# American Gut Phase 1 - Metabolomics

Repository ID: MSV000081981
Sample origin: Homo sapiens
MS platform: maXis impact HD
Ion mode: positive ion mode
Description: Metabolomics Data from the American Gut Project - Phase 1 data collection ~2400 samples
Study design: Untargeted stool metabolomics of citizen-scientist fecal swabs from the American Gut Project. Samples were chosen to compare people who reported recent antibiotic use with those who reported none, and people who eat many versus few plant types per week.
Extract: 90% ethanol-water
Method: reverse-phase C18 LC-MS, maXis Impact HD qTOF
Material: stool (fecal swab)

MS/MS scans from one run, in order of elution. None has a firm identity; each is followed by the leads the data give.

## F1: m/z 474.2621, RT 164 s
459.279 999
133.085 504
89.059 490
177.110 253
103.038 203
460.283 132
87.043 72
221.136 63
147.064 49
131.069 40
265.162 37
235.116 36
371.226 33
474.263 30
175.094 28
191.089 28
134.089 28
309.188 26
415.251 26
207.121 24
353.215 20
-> By mass alone: 89.059 C4H9O2+, 87.043 C4H7O2+. Possible markers: 89.059 (polyethylene glycol unit).

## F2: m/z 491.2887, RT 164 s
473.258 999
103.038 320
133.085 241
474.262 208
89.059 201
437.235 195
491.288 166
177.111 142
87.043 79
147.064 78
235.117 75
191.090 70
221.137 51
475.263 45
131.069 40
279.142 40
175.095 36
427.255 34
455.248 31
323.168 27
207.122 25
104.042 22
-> Best ion formula, uncertain: C28H44O5P+. The call may need more than this one scan.

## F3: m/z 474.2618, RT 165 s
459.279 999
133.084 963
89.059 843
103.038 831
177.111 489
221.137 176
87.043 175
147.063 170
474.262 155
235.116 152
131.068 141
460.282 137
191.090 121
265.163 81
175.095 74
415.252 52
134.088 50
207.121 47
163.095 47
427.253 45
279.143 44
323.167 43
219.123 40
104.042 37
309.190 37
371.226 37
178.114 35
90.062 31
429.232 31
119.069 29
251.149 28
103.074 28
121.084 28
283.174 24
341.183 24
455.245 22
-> By mass alone: 89.059 C4H9O2+, 87.043 C4H7O2+. Possible markers: 89.059 (polyethylene glycol unit).

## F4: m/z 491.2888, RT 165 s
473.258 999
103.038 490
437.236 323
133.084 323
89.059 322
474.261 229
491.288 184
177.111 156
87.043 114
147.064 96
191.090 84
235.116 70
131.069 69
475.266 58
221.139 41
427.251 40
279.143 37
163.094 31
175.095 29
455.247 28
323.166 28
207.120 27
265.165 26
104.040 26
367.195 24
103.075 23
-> Best ion formula, uncertain: C28H44O5P+. The call may need more than this one scan.

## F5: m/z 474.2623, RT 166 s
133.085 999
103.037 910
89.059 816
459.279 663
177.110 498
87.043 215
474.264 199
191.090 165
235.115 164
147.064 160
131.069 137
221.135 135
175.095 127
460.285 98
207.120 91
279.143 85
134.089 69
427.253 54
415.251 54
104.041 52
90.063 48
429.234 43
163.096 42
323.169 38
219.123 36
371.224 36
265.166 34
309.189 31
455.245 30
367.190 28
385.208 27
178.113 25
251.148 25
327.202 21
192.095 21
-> By mass alone: 89.059 C4H9O2+, 87.043 C4H7O2+. Possible markers: 89.059 (polyethylene glycol unit).

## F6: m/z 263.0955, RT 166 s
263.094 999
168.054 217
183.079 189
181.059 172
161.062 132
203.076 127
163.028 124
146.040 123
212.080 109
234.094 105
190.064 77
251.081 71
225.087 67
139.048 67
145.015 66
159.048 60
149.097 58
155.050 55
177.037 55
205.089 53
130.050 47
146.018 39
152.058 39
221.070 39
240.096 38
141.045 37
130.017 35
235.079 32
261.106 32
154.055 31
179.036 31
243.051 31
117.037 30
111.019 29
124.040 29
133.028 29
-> Mass differences fit C6H10O4 to 117.037.

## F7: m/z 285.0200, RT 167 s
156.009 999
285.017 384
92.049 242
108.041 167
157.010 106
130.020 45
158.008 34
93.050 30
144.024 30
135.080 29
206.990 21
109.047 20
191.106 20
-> [M+H]+ of C10H9ClN4O2S, probably Sulfachloropyridazine, Nc1ccc(S(=O)(=O)Nc2ccc(Cl)nn2)cc1. Class: Benzene and substituted derivatives.
Assigned peaks: 92.049 = C6H6N+ from *c1ccc(N)cc1 | 285.017 = precursor
Candidates for C10H9ClN4O2S [M+H]+, with the chance of each: Sulfachloropyridazine, Nc1ccc(S(=O)(=O)Nc2ccc(Cl)nn2)cc1, p=89% | Sulfaclozine, Nc1ccc(S(=O)(=O)Nc2cncc(Cl)n2)cc1, p=4% | other, p=7%

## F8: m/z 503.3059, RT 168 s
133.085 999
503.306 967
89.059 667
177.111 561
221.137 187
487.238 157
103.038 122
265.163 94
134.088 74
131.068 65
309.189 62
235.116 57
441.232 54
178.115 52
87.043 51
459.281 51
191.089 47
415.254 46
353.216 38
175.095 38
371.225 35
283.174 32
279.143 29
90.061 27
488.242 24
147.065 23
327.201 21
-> Best structure, with high confidence: undecaethylene glycol, OCCOCCOCCOCCOCCOCCOCCOCCOCCOCCOCCO (C22H46O12, [M+H]+). Class: Organooxygen compounds.
Assigned peaks: 87.043 = C4H7O2+ | 89.059 = C4H9O2+ from *CCOCCO | 221.137 = C10H21O5+ from *CCOCCOCCOCCOCCO | 235.116 = C10H19O6+ | 265.163 = C12H25O6+ from *CCOCCOCCOCCOCCOCCO | 309.189 = C14H29O7+ from *CCOCCOCCOCCOCCOCCOCCO | 415.254 = C18H39O10+ from *OCCOCCOCCOCCOCCOCCOCCOCCOCCO | 441.232 = C19H37O11+ (C3H10O lost) | 459.281 = C20H43O11+ (C2H4O lost) | 503.306 = precursor
Candidates for C22H46O12 [M+H]+, with the chance of each: undecaethylene glycol, OCCOCCOCCOCCOCCOCCOCCOCCOCCOCCOCCO, p=94% | other, p=6%

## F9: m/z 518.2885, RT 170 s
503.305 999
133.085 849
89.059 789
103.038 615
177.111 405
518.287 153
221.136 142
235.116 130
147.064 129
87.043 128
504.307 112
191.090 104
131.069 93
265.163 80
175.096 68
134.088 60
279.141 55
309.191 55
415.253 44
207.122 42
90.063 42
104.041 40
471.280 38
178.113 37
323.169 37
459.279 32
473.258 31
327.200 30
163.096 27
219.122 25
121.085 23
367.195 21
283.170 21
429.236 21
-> By mass alone: 103.038 C4H7O3+, 89.059 C4H9O2+, 87.043 C4H7O2+. Possible markers: 89.059 (polyethylene glycol unit).

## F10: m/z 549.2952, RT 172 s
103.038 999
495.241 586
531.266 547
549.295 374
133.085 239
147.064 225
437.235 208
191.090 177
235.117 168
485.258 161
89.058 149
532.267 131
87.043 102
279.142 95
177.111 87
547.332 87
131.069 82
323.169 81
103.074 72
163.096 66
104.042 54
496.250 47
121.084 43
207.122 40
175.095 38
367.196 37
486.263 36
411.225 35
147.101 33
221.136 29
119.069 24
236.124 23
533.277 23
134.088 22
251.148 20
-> By mass alone: 103.038 C4H7O3+, 87.043 C4H7O2+.

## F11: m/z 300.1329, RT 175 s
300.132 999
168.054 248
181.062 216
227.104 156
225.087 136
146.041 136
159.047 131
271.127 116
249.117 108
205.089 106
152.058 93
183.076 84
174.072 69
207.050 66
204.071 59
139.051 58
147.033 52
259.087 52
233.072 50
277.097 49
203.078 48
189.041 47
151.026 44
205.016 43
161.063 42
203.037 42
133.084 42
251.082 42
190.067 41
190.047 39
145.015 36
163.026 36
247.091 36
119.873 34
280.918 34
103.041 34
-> Best ion formula, uncertain: C11H19ClN7O+. This scan alone may not settle the call.

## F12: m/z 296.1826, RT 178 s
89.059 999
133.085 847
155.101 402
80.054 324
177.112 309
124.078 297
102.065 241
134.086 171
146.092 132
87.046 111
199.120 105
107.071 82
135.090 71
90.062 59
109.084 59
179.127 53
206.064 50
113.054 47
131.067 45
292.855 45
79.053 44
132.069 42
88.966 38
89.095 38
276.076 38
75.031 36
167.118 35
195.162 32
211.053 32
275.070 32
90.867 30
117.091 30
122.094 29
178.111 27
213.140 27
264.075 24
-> By mass alone: 107.071 C4H11O3+, 102.065 C3H8N3O+, 89.059 C4H9O2+. Possible markers: 89.059 (polyethylene glycol unit).

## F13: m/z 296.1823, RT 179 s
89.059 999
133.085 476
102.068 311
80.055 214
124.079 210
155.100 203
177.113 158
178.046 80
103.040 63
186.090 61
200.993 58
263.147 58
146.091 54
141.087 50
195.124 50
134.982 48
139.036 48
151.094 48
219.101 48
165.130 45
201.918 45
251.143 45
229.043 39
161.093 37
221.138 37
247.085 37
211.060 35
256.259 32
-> By mass alone: 146.091 C5H12N3O2+, 89.059 C4H9O2+. Possible markers: 89.059 (polyethylene glycol unit).

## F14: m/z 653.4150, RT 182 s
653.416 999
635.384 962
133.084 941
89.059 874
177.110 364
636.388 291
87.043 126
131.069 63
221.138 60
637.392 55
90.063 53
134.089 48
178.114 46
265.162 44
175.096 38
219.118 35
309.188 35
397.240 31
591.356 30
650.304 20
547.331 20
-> By mass alone: 89.059 C4H9O2+, 87.043 C4H7O2+. Possible markers: 89.059 (polyethylene glycol unit).

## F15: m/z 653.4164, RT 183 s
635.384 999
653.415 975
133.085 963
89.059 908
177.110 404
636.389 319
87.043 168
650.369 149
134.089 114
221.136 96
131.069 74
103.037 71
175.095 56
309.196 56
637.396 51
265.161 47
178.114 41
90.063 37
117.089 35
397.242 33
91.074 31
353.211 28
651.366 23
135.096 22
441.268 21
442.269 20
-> By mass alone: 89.059 C4H9O2+, 87.043 C4H7O2+. Possible markers: 89.059 (polyethylene glycol unit).
